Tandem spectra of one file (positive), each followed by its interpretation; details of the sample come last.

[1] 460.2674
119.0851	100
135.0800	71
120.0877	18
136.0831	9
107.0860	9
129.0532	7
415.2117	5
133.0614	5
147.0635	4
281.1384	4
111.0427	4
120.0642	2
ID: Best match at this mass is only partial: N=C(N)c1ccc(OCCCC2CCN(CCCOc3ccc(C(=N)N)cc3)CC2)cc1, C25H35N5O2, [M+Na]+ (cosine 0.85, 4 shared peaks). Fragments with one fitting formula: 119.0851 C9H11+, 107.0860 C8H11+. Observed at 5.8 min.

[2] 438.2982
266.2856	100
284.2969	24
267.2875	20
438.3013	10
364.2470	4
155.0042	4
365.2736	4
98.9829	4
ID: Best ion formula, uncertain: C21H45NO6P+. This ion alone may not settle the call. Observed at 6.6 min.

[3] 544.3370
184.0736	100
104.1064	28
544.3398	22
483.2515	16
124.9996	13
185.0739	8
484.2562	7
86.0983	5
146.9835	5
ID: Probably LPC 20:4, C28H50NO7P, as [M+H]+. Observed at 6.3 min.
Peaks: 104.1064 C5H14NO+; 124.9996 C2H6O4P+; 146.9835 C4H4O4P+; 184.0736 C5H15NO4P+; 544.3398 precursor

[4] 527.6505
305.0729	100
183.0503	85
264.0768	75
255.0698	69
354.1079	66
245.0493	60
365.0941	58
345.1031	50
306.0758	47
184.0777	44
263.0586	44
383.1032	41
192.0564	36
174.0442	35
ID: Unknown. Observed at 0.2 min.

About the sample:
Species: Homo sapiens
Instrument: maXis
Preparation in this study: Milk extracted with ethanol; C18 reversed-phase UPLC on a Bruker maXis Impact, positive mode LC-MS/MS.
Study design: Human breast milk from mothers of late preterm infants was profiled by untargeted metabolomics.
Clinical group: healthy
Method: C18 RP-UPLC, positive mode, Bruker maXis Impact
Extract: ethanol
Material: breast milk
